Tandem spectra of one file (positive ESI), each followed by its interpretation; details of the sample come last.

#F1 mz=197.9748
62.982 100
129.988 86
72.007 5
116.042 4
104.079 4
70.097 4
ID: Reads as inorganic or metal-containing ion. A better scan would help confirm this. Retention 4.8 min.

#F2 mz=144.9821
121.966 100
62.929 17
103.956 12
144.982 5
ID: Reads as inorganic or metal-containing ion. Retention 4.8 min.

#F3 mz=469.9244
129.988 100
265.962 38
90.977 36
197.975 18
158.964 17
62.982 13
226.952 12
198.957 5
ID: Reads as inorganic or metal-containing ion. Retention 4.9 min.

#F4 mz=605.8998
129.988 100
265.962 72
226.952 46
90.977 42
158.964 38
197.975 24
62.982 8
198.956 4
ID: Reads as inorganic or metal-containing ion. Retention 4.9 min.

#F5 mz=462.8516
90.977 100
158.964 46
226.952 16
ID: Probably not a sample metabolite as such: salt cluster ion, C4H8O10Cl2Na6K+. Retention 4.9 min.

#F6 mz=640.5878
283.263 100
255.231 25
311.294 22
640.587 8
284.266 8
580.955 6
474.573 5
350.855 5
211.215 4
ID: Best ion formula, uncertain: C39H78NO5+. Retention 5.0 min.
Annotated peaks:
  640.587: precursor
  311.294: C20H39O2+
  283.263: C18H35O2+
  255.231: C16H31O2+

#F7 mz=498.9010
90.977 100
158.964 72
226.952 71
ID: Probably not a sample metabolite as such: salt cluster ion, C7H3O10F6Na6+. Retention 5.0 min.

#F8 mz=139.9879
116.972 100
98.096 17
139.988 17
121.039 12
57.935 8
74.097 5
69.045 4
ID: Reads as inorganic or metal-containing ion. Retention 5.0 min.

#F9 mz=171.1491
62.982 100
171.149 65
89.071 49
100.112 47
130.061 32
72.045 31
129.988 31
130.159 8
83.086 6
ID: C9H19N2O+; most likely C9H18N2O as [M+H]+. No structure assigned. Retention 5.0 min.

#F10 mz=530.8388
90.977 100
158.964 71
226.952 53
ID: Probably not a sample metabolite as such: salt cluster ion, C5H9O12Cl2Na7K+. Retention 5.0 min.

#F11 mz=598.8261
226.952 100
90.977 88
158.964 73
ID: Reads as inorganic or metal-containing ion. Retention 5.0 min.

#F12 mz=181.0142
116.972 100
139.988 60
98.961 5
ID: Reads as inorganic or metal-containing ion. Retention 5.0 min.

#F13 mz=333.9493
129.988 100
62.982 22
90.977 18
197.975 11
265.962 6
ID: Reads as inorganic or metal-containing ion. Retention 5.0 min.

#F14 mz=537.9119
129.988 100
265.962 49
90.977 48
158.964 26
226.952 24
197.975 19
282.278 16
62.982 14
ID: Reads as inorganic or metal-containing ion. Retention 5.0 min.

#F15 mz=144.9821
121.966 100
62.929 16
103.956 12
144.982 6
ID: Reads as inorganic or metal-containing ion. Retention 5.1 min.
